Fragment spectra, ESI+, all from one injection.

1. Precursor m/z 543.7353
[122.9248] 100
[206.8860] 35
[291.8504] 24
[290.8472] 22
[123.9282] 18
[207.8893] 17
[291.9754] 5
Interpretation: Reads as inorganic or metal-containing ion. Observed at 14 s.

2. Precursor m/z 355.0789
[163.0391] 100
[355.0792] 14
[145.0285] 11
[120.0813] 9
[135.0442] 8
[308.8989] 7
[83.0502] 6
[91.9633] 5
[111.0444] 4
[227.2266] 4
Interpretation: Best ion formula, uncertain: C17H16NaO7+. Observed at 32 s.
Peaks: 355.0792 = precursor; 163.0391 = C9H7O3+; 145.0285 = C9H5O2+; 135.0442 = C8H7O2+; 111.0444 = C6H7O2+; 83.0502 = C5H7O+
Chance of each structure for C17H16O7 [M+Na]+: O=C(C=Cc1ccc(O)c(O)c1)OCC(O)c1ccc(O)c(O)c1 (in silico): 0.14; something else: 0.86

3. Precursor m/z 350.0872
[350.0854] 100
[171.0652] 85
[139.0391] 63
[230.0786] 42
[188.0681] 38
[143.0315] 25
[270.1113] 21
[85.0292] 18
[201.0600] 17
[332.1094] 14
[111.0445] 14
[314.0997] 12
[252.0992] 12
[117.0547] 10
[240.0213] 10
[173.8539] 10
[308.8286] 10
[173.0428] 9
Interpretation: Small ions: 139.0391 C7H7O3+, 117.0547 C5H9O3+, 111.0445 C6H7O2+, 85.0292 C4H5O2+. Observed at 35 s.

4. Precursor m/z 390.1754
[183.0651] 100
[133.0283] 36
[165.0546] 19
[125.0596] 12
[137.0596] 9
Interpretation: Best ion formula, uncertain: C17H28NO9+. Observed at 42 s.
Peaks: 183.0651 = C9H11O4+; 165.0546 = C9H9O3+; 137.0596 = C8H9O2+; 133.0283 = C8H5O2+; 125.0596 = C7H9O2+

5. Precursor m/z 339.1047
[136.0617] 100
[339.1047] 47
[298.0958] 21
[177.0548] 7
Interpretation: Best ion formula, uncertain: C14H20NaO8+. Another ion of the same compound would help confirm this. Some main peaks are unassigned, so the spectrum may be mixed. Observed at 44 s.

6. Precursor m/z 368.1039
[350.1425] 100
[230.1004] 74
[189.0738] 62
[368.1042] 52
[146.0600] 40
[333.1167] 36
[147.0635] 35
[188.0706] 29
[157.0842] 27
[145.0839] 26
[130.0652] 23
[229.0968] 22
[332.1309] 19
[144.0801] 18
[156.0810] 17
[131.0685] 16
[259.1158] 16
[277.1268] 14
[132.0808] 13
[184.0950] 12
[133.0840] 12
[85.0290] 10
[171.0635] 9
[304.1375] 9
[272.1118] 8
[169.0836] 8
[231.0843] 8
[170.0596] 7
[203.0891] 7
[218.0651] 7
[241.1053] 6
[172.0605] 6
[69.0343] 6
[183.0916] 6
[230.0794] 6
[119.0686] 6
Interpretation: Small ions: 156.0810 C11H10N+, 132.0808 C9H10N+, 130.0652 C9H8N+, 85.0290 C4H5O2+, 69.0343 C4H5O+. Possible markers: 130.0652 (indole methylene). Observed at 44 s.

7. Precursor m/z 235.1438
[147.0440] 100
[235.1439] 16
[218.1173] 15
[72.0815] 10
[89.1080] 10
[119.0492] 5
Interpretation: Likely Coumaroyl putrescin, NCCCCNC(=O)C=Cc1ccc(O)cc1 (C13H18N2O2, [M+H]+). Observed at 45 s.
Peaks: 235.1439 = precursor; 218.1173 = C13H16NO2+ (NH3 lost); 147.0440 = C9H7O2+ coumaroyl acylium; 119.0492 = C8H7O+ (piece *C=Cc1ccc(O)cc1); 89.1080 = C4H13N2+ (piece *NCCCCN); 72.0815 = C4H10N+ (piece *CCCCN)
Chance of each structure for C13H18N2O2 [M+H]+: Coumaroyl putrescin, NCCCCNC(=O)C=Cc1ccc(O)cc1: 0.90; something else: 0.10

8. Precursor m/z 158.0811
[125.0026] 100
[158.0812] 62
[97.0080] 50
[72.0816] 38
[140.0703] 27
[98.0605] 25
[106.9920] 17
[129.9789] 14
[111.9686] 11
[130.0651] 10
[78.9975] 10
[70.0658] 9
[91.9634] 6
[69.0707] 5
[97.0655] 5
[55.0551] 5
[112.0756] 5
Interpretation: The ion is C7H12NO3+. A better scan would help confirm this. Observed at 48 s.

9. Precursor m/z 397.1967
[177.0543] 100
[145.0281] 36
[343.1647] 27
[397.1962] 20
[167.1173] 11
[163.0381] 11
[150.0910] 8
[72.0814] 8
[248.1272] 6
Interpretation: Ion C19H29N2O7+, likely [M+H]+ of C19H28N2O7; structure open. Observed at 55 s.
Peaks: 397.1962 = precursor; 343.1647 = C19H23N2O4+ (3 H2O lost); 177.0543 = C10H9O3+; 167.1173 = C9H15N2O+; 150.0910 = C9H12NO+; 145.0281 = C9H5O2+; 72.0814 = C4H10N+

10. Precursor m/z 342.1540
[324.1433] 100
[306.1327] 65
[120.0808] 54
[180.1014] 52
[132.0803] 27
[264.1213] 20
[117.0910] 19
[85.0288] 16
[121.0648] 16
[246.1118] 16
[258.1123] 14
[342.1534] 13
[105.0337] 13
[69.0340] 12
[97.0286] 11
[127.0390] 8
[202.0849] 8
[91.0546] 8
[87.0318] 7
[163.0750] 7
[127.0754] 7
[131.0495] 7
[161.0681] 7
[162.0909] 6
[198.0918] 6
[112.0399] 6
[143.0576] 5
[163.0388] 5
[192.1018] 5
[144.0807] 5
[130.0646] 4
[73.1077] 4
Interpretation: Ion C16H24NO7+, likely [M+H]+ of C16H23NO7; structure open. Observed at 57 s.
Peaks: 342.1534 = precursor; 258.1123 = C15H16NO3+ (CH8O4 lost); 198.0918 = C13H12NO+; 192.1018 = C11H14NO2+; 180.1014 = C10H14NO2+; 163.0750 = C10H11O2+; 163.0388 = C9H7O3+; 162.0909 = C10H12NO+; 144.0807 = C10H10N+; 132.0803 = C9H10N+; 131.0495 = C9H7O+; 130.0646 = C9H8N+; 127.0754 = C7H11O2+; 127.0390 = C6H7O3+; 121.0648 = C8H9O+; 120.0808 = C8H10N+; 117.0910 = C6H13O2+; 112.0399 = C5H6NO2+; 105.0337 = C7H5O+; 97.0286 = C5H5O2+; 91.0546 = C7H7+; 85.0288 = C4H5O2+; 69.0340 = C4H5O+
Chance of each structure for C16H23NO7 [M+H]+: COC(=O)C(Cc1ccccc1)NCC(=O)C(O)C(O)C(O)CO: 0.20; COC(=O)C(Cc1ccccc1)NCC1(O)OC(CO)C(O)C1O (in silico): 0.06; something else: 0.74

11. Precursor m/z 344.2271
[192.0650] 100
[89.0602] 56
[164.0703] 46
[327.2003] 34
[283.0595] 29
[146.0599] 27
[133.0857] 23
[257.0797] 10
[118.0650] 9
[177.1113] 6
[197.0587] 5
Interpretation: Best ion formula, uncertain: C14H34NO8+. Observed at 61 s.

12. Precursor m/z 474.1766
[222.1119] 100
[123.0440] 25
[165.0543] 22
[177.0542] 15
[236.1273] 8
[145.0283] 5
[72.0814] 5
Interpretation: The ion is C24H28NO9+. Another ion of the same compound would help confirm this. Observed at 64 s.

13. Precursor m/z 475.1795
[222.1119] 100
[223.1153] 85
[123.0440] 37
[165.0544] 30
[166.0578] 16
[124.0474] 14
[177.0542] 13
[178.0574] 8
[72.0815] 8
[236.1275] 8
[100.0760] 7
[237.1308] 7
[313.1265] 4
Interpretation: Small ions: 100.0760 C5H10NO+, 72.0815 C4H10N+. Observed at 65 s.

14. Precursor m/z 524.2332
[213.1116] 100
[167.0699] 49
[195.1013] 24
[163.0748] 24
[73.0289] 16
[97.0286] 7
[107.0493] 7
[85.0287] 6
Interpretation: Ion C22H38NO13+, likely [M+NH4]+ of C22H34O13; structure open. Class: Organooxygen compounds. Observed at 65 s.
Peaks: 195.1013 = C11H15O3+; 167.0699 = C9H11O3+; 163.0748 = C10H11O2+; 107.0493 = C7H7O+; 97.0286 = C5H5O2+; 85.0287 = C4H5O2+; 73.0289 = C3H5O2+
Chance of each structure for C22H34O13 [M+NH4]+: COc1cc(CCCO)cc(OC)c1OC1OC(COC2OCC(O)C(O)C2O)C(O)C(O)C1O (in silico): 0.14; something else: 0.86

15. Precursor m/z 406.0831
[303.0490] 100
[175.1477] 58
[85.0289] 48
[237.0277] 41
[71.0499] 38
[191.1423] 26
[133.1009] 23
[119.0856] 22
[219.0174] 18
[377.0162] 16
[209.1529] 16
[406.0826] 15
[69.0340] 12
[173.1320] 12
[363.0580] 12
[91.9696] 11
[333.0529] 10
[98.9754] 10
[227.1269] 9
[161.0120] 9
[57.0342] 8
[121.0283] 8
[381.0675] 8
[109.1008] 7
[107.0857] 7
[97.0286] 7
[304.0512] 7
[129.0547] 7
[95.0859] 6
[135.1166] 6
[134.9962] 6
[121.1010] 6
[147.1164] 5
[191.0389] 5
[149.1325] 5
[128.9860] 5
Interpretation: Small ions: 149.1325 C11H17+, 135.1166 C10H15+, 133.1009 C10H13+, 129.0547 C6H9O3+, 121.1010 C9H13+, 119.0856 C9H11+, 109.1008 C8H13+, 107.0857 C8H11+, 97.0286 C5H5O2+, 95.0859 C7H11+, 85.0289 C4H5O2+, 71.0499 C4H7O+, 69.0340 C4H5O+, 57.0342 C3H5O+. Observed at 67 s.

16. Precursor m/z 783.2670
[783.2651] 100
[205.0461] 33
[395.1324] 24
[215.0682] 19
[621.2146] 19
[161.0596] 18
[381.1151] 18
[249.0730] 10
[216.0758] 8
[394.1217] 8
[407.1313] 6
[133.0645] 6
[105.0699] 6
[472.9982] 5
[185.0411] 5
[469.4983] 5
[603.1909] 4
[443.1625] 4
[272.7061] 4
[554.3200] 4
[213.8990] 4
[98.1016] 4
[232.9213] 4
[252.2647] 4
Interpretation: Precursor loses C6H10O5 to 621.2146. Small ions: 105.0699 C8H9+. Observed at 72 s.

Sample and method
Organism or sample type: Solanum tuberosum
Mass spectrometer: Orbitrap
This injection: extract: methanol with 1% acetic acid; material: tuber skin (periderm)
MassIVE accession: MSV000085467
